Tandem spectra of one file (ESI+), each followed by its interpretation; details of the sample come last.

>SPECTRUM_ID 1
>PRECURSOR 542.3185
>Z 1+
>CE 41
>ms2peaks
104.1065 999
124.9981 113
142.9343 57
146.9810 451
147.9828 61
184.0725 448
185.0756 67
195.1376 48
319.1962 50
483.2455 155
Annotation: Likely the lipid LPC 18:2 (C26H50NO7P, [M+Na]+). Estimated probability 0.79. Retention time: 8.5 min.
Peaks: 104.1065 C5H14NO+; 146.9810 C2H5NaO4P+; 195.1376 C12H19O2+; 483.2455 C23H41NaO7P+ (C3H9N lost)

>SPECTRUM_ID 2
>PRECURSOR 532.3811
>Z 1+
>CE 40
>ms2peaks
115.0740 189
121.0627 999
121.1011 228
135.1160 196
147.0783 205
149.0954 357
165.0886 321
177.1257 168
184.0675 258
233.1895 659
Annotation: Composition C28H54NO8+; not identified further. A better scan would help confirm this. Estimated probability 0.96. Retention time: 8.7 min.
Peaks: 115.0740 C6H11O2+; 121.1011 C9H13+; 135.1160 C10H15+; 149.0954 C10H13O+; 177.1257 C12H17O+; 233.1895 C16H25O+

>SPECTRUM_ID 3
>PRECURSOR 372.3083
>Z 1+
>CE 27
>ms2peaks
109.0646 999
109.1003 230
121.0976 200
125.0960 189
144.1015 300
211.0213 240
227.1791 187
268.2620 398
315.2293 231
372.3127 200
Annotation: Tentative composition C21H42NO4+. Estimated probability 0.84. Retention time: 8.4 min.
Peaks: 109.0646 C7H9O+; 109.1003 C8H13+; 125.0960 C8H13O+; 144.1015 C7H14NO2+; 268.2620 C17H34NO+ (C4H8O3 lost); 372.3127 precursor

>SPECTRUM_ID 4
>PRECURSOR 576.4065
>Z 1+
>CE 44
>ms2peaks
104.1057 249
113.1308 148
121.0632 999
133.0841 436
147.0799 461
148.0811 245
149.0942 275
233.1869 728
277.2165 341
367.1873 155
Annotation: Small ions: 104.1057 C5H14NO+. Possible markers: 104.1057 (choline). Formula: undetermined. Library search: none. Retention time: 8.6 min.

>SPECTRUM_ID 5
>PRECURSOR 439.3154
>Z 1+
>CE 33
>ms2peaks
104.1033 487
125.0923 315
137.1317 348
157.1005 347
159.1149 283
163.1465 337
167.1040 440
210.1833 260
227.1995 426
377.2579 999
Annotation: Small ions: 163.1465 C12H19+, 157.1005 C12H13+, 137.1317 C10H17+. Formula: undetermined. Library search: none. Retention time: 8.3 min.

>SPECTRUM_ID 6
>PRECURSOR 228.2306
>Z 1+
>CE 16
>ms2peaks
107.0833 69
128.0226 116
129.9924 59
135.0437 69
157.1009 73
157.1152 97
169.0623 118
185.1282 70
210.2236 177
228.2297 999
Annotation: Tentative composition C14H30NO+. A better scan would help confirm this. Retention time: 8.8 min.

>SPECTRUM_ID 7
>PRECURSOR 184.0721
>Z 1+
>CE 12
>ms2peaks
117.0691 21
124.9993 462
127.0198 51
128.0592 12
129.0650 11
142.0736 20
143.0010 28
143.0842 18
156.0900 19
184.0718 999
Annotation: Composition C5H15NO4P+; not identified further. A better scan would help confirm this. Estimated probability 0.97. Retention time: 8.5 min.
Peaks: 124.9993 C2H6O4P+ (C3H9N lost); 184.0718 precursor

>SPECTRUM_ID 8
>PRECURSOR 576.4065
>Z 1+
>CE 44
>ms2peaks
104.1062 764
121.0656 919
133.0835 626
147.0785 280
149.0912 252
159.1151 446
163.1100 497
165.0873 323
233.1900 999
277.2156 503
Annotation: Small ions: 159.1151 C12H15+, 149.0912 C5H13N2O3+, 104.1062 C5H14NO+. Possible markers: 104.1062 (choline). Formula: undetermined. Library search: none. Retention time: 8.8 min.

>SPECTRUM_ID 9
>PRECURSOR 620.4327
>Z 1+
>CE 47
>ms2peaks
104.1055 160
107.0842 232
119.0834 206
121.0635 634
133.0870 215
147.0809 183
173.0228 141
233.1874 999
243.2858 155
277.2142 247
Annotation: Tentative composition C32H62NO10+. Estimated probability 0.58. Retention time: 8.7 min.
Peaks: 107.0842 C8H11+; 121.0635 C8H9O+; 233.1874 C16H25O+; 277.2142 C18H29O2+

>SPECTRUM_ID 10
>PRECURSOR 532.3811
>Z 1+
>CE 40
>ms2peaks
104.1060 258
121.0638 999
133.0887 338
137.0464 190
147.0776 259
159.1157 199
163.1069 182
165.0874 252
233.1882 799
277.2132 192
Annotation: Small ions: 163.1069 C6H15N2O3+, 159.1157 C12H15+, 104.1060 C5H14NO+. Possible markers: 104.1060 (choline). Formula: undetermined. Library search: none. Retention time: 8.5 min.

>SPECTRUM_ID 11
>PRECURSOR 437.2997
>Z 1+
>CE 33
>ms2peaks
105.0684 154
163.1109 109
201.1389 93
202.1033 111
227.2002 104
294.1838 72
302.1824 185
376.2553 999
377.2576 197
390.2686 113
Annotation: Composition C27H42NaO3+; not identified further. This ion alone may not settle the call. Some main peaks are unassigned, so the spectrum may be mixed. Retention time: 8.4 min.

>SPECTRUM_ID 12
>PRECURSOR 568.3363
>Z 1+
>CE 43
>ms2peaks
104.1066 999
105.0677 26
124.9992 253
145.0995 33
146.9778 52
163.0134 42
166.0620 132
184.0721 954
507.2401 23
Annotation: Ion C30H51NO7P+, likely [M+H]+ of C30H50NO7P; structure open. Class: Glycerophospholipids. Estimated probability 0.83. Retention time: 8.7 min.
Peaks: 104.1066 C5H14NO+; 124.9992 C2H6O4P+; 166.0620 C5H13NO3P+; 184.0721 C5H15NO4P+

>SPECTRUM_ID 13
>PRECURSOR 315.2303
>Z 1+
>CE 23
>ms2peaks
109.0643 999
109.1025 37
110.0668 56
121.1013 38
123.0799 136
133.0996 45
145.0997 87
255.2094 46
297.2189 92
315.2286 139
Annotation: Likely progesterone, CC(=O)C1CCC2C3CCC4=CC(=O)CCC4(C)C3CCC12C or a close isomer (C21H30O2, [M+H]+). Class: Steroids and steroid derivatives. Estimated probability 0.83. Retention time: 8.4 min.
Peaks: 109.0643 C7H9O+; 123.0799 C8H11O+ (C13H20O lost); 133.0996 C10H13+ (C11H18O2 lost); 145.0997 C11H13+ (C10H18O2 lost); 255.2094 C19H27+ (C2H4O2 lost); 297.2189 C21H29O+ (H2O lost); 315.2286 precursor
Ranked candidates for C21H30O2 [M+H]+: progesterone, CC(=O)C1CCC2C3CCC4=CC(=O)CCC4(C)C3CCC12C 0.29; C=C1CCC(O)CC1=CC=C1CCCC2(C)C(C(C)=O)CCC12 0.08; CC(=O)C1CCC2C1CCC1(C)C2CCC2=CC(=O)CCC21C 0.07; CC(C)C12CCC3C(CCC4=CC(=O)CCC43C)C1CCC2=O 0.04; something else 0.52

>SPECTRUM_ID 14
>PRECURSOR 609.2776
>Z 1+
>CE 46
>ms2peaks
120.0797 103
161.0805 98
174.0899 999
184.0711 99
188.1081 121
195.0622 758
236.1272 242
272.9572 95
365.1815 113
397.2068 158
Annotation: [M+H]+ of C33H40N2O9, probably Reserpine, COC(=O)C1C2CC3c4[nH]c5cc(OC)ccc5c4CCN3CC2CC(OC(=O)c2cc(OC)c(OC)c(OC)c2)C1OC. Estimated probability 0.73. Retention time: 8.6 min.
Peaks: 120.0797 C8H10N+; 161.0805 C7H13O4+; 174.0899 C11H12NO+; 236.1272 C13H18NO3+; 365.1815 C19H27NO6+•; 397.2068 C20H31NO7+•
Ranked candidates for C33H40N2O9 [M+H]+: Reserpine, COC(=O)C1C2CC3c4[nH]c5cc(OC)ccc5c4CCN3CC2CC(OC(=O)c2cc(OC)c(OC)c(OC)c2)C1OC 0.73; Methoserpidine, COC(=O)C1C2CC3c4[nH]c5ccc(OC)cc5c4CCN3CC2CC(OC(=O)c2cc(OC)c(OC)c(OC)c2)C1OC 0.20; COC(=O)C1C(OC)C(OC(=O)c2cc(OC)c(OC)c(OC)c2)CC2CCN3CCc4c([nH]c5cc(OC)ccc45)C3C21 0.03; something else 0.04

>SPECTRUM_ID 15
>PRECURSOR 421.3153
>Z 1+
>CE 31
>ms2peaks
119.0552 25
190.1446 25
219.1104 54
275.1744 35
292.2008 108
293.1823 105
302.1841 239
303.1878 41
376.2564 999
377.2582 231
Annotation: Mass differences fit C2H7N to 376.2564. Candidate ion formulas, none certain: C23H41N4O3+ (54% of fragment height). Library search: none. Retention time: 8.8 min.

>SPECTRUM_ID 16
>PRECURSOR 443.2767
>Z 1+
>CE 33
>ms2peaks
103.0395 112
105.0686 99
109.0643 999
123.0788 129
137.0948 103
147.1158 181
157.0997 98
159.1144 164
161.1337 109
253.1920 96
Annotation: Tentative composition C27H39O5+. Estimated probability 0.83. Retention time: 8.5 min.
Peaks: 105.0686 C8H9+; 109.0643 C7H9O+; 123.0788 C8H11O+; 137.0948 C9H13O+; 147.1158 C11H15+; 157.0997 C12H13+

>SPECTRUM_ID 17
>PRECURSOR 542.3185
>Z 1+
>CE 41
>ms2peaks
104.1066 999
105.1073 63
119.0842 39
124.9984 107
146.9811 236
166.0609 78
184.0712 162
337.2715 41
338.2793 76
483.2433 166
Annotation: Likely the lipid LPC 18:2 (C26H50NO7P, [M+Na]+). Estimated probability 0.79. Retention time: 8.8 min.
Peaks: 104.1066 C5H14NO+; 146.9811 C2H5NaO4P+; 337.2715 C21H37O3+; 483.2433 C23H41NaO7P+ (C3H9N lost)

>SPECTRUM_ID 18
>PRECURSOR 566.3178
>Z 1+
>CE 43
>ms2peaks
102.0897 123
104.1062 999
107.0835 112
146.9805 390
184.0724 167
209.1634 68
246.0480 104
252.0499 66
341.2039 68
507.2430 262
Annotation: A weak lead: LPC 20:4, C28H50NO7P, [M+Na]+. Estimated probability 0.59. Retention time: 8.7 min.
Peaks: 104.1062 C5H14NO+; 146.9805 C2H5NaO4P+; 246.0480 C7H14NNaO5P+; 507.2430 C25H41NaO7P+ (C3H9N lost)

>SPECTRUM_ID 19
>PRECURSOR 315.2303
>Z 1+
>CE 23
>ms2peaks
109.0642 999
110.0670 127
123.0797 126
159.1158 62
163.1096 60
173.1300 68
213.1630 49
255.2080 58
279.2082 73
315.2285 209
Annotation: Tentatively progesterone, CC(=O)C1CCC2C3CCC4=CC(=O)CCC4(C)C3CCC12C (C21H30O2, [M+H]+). Class: Steroids and steroid derivatives. Estimated probability 0.58. Retention time: 8.8 min.
Peaks: 109.0642 C7H9O+; 123.0797 C8H11O+ (C13H20O lost); 159.1158 C12H15+ (C9H16O2 lost); 213.1630 C16H21+ (C5H10O2 lost); 255.2080 C19H27+ (C2H4O2 lost); 279.2082 C21H27+ (2 H2O lost); 315.2285 precursor
Ranked candidates for C21H30O2 [M+H]+: progesterone, CC(=O)C1CCC2C3CCC4=CC(=O)CCC4(C)C3CCC12C 0.58; C=C1CCC(O)CC1=CC=C1CCCC2(C)C(C(C)=O)CCC12 0.08; CC(=O)C1CCC2C1CCC1(C)C2CCC2=CC(=O)CCC21C 0.07; CC(C)C12CCC3C(CCC4=CC(=O)CCC43C)C1CCC2=O 0.04; something else 0.23

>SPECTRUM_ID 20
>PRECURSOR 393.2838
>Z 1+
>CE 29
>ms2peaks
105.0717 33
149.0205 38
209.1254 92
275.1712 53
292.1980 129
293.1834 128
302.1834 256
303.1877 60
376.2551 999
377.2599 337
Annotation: Tentative composition C21H37N4O3+. This ion alone may not settle the call. Retention time: 8.5 min.

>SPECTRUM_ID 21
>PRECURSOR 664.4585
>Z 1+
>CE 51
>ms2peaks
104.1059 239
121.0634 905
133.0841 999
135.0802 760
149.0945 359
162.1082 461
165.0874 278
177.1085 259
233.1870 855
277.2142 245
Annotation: Small ions: 135.0802 C9H11O+, 104.1059 C5H14NO+. Possible markers: 104.1059 (choline). Formula: undetermined. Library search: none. Retention time: 8.7 min.

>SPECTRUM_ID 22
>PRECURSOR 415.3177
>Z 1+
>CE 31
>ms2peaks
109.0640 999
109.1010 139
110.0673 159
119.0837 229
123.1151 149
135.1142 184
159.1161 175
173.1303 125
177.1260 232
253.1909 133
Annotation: Ion C27H43O3+, likely [M+H]+ of C27H42O3; structure open. A better scan would help confirm this. Estimated probability 0.80. Retention time: 8.7 min.
Peaks: 109.0640 C7H9O+; 109.1010 C8H13+; 123.1151 C9H15+; 159.1161 C12H15+; 177.1260 C12H17O+
Ranked candidates for C27H42O3 [M+H]+: Smilagenone, CC1CCC2(OC1)OC1CC3C4CCC5CC(=O)CCC5(C)C4CCC3(C)C1C2C 0.13; CC1CCC2(OC1)OC1CC3C4CCC5CCCCC5(C)C4C(=O)CC3(C)C1C2C 0.03; something else 0.84

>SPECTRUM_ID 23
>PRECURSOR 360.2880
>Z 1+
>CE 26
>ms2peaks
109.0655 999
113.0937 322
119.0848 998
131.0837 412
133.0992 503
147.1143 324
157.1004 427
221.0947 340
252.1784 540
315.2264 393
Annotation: Tentative composition C23H38NO2+. A better scan would help confirm this. Some main peaks are unassigned, so the spectrum may be mixed. Retention time: 8.5 min.

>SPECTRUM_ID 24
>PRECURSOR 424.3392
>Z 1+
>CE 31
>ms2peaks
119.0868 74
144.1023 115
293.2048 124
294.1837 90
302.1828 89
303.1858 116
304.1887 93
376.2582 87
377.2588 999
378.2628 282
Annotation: Tentative composition C25H46NO4+. A better scan would help confirm this. Some main peaks are unassigned, so the spectrum may be mixed. Retention time: 8.8 min.

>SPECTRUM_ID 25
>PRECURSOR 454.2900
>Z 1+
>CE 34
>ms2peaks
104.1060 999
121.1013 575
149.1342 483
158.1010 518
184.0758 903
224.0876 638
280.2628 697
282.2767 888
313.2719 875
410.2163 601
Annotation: Tentative composition C21H45NO7P+. Retention time: 8.8 min.

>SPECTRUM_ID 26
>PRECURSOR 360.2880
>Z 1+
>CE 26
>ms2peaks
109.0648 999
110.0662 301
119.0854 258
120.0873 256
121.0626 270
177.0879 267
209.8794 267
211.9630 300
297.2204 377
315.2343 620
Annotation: Tentative composition C23H38NO2+. Some main peaks are unassigned, so the spectrum may be mixed. Retention time: 8.4 min.

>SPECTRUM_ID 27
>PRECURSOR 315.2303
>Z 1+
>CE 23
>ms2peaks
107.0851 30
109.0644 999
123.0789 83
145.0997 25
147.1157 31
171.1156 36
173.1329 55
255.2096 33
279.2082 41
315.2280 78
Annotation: Tentatively progesterone, CC(=O)C1CCC2C3CCC4=CC(=O)CCC4(C)C3CCC12C (C21H30O2, [M+H]+). Class: Steroids and steroid derivatives. Estimated probability 0.59. Retention time: 8.6 min.
Peaks: 109.0644 C7H9O+; 123.0789 C8H11O+ (C13H20O lost); 279.2082 C21H27+ (2 H2O lost); 315.2280 precursor
Ranked candidates for C21H30O2 [M+H]+: progesterone, CC(=O)C1CCC2C3CCC4=CC(=O)CCC4(C)C3CCC12C 0.59; C=C1CCC(O)CC1=CC=C1CCCC2(C)C(C(C)=O)CCC12 0.08; CC(=O)C1CCC2C1CCC1(C)C2CCC2=CC(=O)CCC21C 0.07; CC(C)C12CCC3C(CCC4=CC(=O)CCC43C)C1CCC2=O 0.04; something else 0.22

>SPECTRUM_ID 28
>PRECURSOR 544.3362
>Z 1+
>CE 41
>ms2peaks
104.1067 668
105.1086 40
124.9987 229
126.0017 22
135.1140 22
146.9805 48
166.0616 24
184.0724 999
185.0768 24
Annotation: Likely the lipid LPC 20:4 (C28H50NO7P, [M+H]+). Estimated probability 0.88. Retention time: 8.5 min.
Peaks: 104.1067 C5H14NO+; 124.9987 C2H6O4P+; 184.0724 C5H15NO4P+

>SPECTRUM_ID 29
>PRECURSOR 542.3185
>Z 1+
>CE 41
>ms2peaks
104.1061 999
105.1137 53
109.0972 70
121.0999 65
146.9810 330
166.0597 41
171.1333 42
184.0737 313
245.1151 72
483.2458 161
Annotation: Likely the lipid LPC 18:2 (C26H50NO7P, [M+Na]+). Estimated probability 0.78. Retention time: 8.7 min.
Peaks: 104.1061 C5H14NO+; 121.0999 C9H13+; 146.9810 C2H5NaO4P+; 184.0737 C12H10NO+; 245.1151 C15H17O3+; 483.2458 C23H41NaO7P+ (C3H9N lost)

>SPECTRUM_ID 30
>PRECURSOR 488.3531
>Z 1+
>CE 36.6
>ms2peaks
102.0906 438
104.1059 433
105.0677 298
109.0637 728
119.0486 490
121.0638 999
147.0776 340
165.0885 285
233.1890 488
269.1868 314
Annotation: Small ions: 104.1059 C5H14NO+, 102.0906 C5H12NO+. Possible markers: 104.1059 (choline). Formula: undetermined. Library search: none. Retention time: 8.5 min.

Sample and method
Organism or sample type: Homo sapiens
Instrument: Agilent 6550 QTOF
Method: RPLC positive mode
Material: follicular fluid
Sample: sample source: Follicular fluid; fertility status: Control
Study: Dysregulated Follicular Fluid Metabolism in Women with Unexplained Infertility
